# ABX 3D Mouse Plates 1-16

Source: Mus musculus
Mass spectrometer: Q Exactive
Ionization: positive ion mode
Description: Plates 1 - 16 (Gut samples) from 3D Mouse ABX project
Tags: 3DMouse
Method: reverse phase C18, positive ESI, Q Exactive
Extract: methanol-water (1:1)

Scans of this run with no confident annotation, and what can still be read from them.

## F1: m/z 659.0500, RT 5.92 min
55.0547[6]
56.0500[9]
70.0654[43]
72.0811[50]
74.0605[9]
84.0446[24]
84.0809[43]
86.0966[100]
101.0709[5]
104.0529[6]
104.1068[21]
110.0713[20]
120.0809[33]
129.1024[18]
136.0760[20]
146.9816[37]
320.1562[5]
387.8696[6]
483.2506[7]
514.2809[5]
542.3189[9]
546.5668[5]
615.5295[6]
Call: Fragments with one fitting formula: 136.0760 C8H10NO+, 129.1024 C6H13N2O+, 120.0809 C8H10N+, 110.0713 C5H8N3+, 104.1068 C5H14NO+, 101.0709 C4H9N2O+, 86.0966 C5H12N+, 84.0809 C5H10N+, 84.0446 C4H6NO+, 74.0605 C3H8NO+, 72.0811 C4H10N+, 70.0654 C4H8N+, 56.0500 C3H6N+, 55.0547 C4H7+. Often a marker: 136.0760 (tyrosine immonium), 120.0809 (phenylalanine immonium), 110.0713 (histidine immonium); isomers are possible.

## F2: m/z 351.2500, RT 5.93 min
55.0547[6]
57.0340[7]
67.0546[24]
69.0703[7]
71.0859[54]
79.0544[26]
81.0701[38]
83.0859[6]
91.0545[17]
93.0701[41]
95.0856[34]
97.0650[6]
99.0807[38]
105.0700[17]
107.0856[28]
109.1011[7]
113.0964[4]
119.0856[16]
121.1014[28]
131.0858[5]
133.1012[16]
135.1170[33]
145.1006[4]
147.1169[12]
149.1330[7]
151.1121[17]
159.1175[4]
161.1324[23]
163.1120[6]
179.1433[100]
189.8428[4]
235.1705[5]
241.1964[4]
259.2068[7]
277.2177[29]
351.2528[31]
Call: Likely the lipid MG 16:1 (C19H36O4, [M+Na]+). This ion alone may not settle the call. Estimated probability 0.80.
Fragment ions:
55.0547 C4H7+
57.0340 C3H5O+
67.0546 C5H7+
69.0703 C5H9+
71.0859 C5H11+
79.0544 C6H7+
81.0701 C6H9+
83.0859 C6H11+
91.0545 C7H7+
93.0701 C7H9+
95.0856 C7H11+
97.0650 C6H9O+
99.0807 C6H11O+
105.0700 C8H9+
107.0856 C8H11+
109.1011 C8H13+
119.0856 C9H11+
121.1014 C9H13+
131.0858 C10H11+
133.1012 C10H13+
135.1170 C10H15+
145.1006 C11H13+
147.1169 C11H15+
149.1330 C11H17+
151.1121 C10H15O+
159.1175 C12H15+
161.1324 C12H17+
163.1120 C11H15O+
179.1433 C12H19O+
259.2068 C18H27O+ (loss of CH9NaO3)
277.2177 C18H29O2+ (loss of CH7NaO2)
351.2528 precursor

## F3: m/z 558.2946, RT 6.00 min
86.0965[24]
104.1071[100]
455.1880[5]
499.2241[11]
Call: Tentatively the lipid LPC 18:2 (C26H50NO7P, [M+K]+). Estimated probability 0.58.
Fragment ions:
86.0965 C5H12N+
104.1071 C5H14NO+
499.2241 C23H41KO7P+ (loss of C3H9N)

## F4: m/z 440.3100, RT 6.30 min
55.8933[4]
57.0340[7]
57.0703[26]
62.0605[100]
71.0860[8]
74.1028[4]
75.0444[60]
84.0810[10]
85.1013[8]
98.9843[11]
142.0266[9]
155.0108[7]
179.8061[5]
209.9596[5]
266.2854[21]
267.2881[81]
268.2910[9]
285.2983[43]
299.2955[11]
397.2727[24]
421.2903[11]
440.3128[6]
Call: Fragments with one fitting formula: 85.1013 C6H13+, 84.0810 C5H10N+, 75.0444 C3H7O2+, 71.0860 C5H11+, 62.0605 C2H8NO+, 57.0703 C4H9+, 57.0340 C3H5O+.

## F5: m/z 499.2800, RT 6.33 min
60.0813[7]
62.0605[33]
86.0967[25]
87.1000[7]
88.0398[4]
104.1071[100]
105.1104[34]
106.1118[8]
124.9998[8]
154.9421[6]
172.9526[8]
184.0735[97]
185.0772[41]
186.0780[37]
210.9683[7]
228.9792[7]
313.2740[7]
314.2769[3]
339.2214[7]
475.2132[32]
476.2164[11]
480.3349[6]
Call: Fragments with one fitting formula: 104.1071 C5H14NO+, 86.0967 C5H12N+, 62.0605 C2H8NO+, 60.0813 C3H10N+. Often a marker: 104.1071 (choline); isomers are possible.

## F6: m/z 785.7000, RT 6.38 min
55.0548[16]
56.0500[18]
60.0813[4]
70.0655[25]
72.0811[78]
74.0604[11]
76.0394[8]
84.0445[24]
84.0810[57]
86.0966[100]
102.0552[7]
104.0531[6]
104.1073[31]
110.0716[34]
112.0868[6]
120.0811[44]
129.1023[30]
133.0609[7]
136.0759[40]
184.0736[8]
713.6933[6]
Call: Fragments with one fitting formula: 136.0759 C8H10NO+, 129.1023 C6H13N2O+, 120.0811 C8H10N+, 112.0868 C5H10N3+, 110.0716 C5H8N3+, 104.1073 C5H14NO+, 102.0552 C4H8NO2+, 86.0966 C5H12N+, 84.0810 C5H10N+, 84.0445 C4H6NO+, 76.0394 C2H6NO2+, 74.0604 C3H8NO+, 72.0811 C4H10N+, 70.0655 C4H8N+, 56.0500 C3H6N+, 55.0548 C4H7+. Often a marker: 136.0759 (tyrosine immonium), 120.0811 (phenylalanine immonium), 110.0716 (histidine immonium); isomers are possible.

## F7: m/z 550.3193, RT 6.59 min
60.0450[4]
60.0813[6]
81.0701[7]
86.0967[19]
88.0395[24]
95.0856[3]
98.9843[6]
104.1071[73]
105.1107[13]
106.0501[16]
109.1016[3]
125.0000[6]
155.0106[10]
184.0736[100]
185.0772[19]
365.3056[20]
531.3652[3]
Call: Fragments with one fitting formula: 106.0501 C3H8NO3+, 104.1071 C5H14NO+, 88.0395 C3H6NO2+, 86.0967 C5H12N+, 81.0701 C6H9+, 60.0813 C3H10N+. Often a marker: 104.1071 (choline); isomers are possible. Candidate ion formulas, none certain: C24H49NNaO11+ (86% of fragment height).

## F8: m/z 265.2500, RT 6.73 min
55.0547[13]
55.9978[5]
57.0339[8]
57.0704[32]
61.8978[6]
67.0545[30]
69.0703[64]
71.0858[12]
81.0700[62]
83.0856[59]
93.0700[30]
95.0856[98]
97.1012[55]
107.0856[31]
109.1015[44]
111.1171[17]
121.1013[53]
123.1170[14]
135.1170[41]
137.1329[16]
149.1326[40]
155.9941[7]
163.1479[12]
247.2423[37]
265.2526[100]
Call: Fragments with one fitting formula: 71.0858 C5H11+, 57.0704 C4H9+, 57.0339 C3H5O+, 55.0547 C4H7+. Candidate ion formulas, none certain: C16H34NaO+ (87% of fragment height).

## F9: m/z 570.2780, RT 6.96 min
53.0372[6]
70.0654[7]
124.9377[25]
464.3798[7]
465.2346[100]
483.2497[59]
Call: Fragments with one fitting formula: 70.0654 C4H8N+. Candidate ion formulas, none certain: C28H41N3NaO8+ (67% of fragment height).

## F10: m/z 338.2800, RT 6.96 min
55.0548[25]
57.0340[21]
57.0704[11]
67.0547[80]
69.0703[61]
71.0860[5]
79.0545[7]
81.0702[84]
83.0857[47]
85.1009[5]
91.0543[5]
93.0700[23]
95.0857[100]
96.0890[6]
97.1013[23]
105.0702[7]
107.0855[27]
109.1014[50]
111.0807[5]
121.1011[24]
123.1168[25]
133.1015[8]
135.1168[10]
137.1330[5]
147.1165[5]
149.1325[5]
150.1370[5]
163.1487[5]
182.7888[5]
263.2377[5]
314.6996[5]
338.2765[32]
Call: Fragments with one fitting formula: 163.1487 C12H19+, 149.1325 C11H17+, 147.1165 C11H15+, 135.1168 C10H15+, 133.1015 C10H13+, 123.1168 C9H15+, 121.1011 C9H13+, 111.0807 C7H11O+, 109.1014 C8H13+, 107.0855 C8H11+, 105.0702 C8H9+, 97.1013 C7H13+, 95.0857 C7H11+, 93.0700 C7H9+, 83.0857 C6H11+, 81.0702 C6H9+, 79.0545 C6H7+, 69.0703 C5H9+, 67.0547 C5H7+, 57.0704 C4H9+, 57.0340 C3H5O+, 55.0548 C4H7+.

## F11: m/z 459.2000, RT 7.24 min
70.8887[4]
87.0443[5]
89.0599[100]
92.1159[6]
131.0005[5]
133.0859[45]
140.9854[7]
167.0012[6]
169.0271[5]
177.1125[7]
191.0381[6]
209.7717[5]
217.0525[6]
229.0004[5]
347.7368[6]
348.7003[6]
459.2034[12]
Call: Fragments with one fitting formula: 133.0859 C6H13O3+, 89.0599 C4H9O2+, 87.0443 C4H7O2+. Often a marker: 133.0859 (polyethylene glycol unit), 89.0599 (polyethylene glycol unit); isomers are possible. Candidate ion formulas, none certain: C19H32N4O7P+ (72% of fragment height).

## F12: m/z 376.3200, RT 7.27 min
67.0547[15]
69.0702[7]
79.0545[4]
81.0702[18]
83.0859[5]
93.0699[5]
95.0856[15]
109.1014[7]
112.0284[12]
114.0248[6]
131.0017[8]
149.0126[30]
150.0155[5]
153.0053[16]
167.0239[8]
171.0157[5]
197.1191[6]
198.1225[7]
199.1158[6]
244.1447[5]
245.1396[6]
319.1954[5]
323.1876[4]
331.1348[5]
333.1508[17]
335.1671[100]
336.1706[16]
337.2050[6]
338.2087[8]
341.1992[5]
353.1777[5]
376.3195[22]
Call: Fragments with one fitting formula: 109.1014 C8H13+, 95.0856 C7H11+, 83.0859 C6H11+, 81.0702 C6H9+, 69.0702 C5H9+, 67.0547 C5H7+.

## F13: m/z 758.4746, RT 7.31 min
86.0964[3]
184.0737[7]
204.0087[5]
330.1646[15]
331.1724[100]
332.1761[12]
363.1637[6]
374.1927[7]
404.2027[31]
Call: Tentative composition C32H72NO18+. This ion alone may not settle the call.

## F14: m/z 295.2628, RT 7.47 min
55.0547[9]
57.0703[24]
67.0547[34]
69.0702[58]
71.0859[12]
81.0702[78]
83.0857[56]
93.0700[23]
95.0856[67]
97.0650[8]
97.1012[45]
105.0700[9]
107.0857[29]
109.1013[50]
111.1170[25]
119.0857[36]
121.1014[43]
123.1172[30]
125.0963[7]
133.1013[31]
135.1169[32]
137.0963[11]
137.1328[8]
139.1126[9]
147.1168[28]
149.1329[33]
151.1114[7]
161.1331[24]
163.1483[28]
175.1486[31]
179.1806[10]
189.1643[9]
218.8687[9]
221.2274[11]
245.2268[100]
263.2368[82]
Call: Tentatively the lipid FA 18:1;O methyl ester (C19H36O3, [M+H-H2O]+). Estimated probability 0.66.
Fragment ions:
55.0547 C4H7+
57.0703 C4H9+
67.0547 C5H7+
69.0702 C5H9+
71.0859 C5H11+
81.0702 C6H9+
83.0857 C6H11+
93.0700 C7H9+
95.0856 C7H11+
97.0650 C6H9O+
97.1012 C7H13+
105.0700 C8H9+
107.0857 C8H11+
109.1013 C8H13+
111.1170 C8H15+
119.0857 C9H11+
121.1014 C9H13+
123.1172 C9H15+
125.0963 C8H13O+
133.1013 C10H13+
135.1169 C10H15+
137.0963 C9H13O+
137.1328 C10H17+
139.1126 C9H15O+
147.1168 C11H15+
149.1329 C11H17+
151.1114 C10H15O+
161.1331 C12H17+
163.1483 C12H19+
179.1806 C13H23+
221.2274 C16H29+ (loss of C3H6O2)
245.2268 C18H29+ (loss of CH6O2)
263.2368 C18H31O+ (loss of CH4O)

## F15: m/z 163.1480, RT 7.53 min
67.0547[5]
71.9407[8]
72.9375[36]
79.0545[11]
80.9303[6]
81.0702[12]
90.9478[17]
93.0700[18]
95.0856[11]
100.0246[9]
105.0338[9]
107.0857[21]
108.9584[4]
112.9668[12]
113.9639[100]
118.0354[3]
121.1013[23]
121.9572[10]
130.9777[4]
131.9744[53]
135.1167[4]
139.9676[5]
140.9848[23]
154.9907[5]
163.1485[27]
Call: Tentative composition C12H19+. A better scan would help confirm this. Much of the strong signal is not assigned to this ion.

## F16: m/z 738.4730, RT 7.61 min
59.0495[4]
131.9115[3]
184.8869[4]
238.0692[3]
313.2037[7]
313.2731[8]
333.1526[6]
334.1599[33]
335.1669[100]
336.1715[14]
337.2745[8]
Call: Candidate ion formulas, none certain: C47H64NO6+ (82% of fragment height).
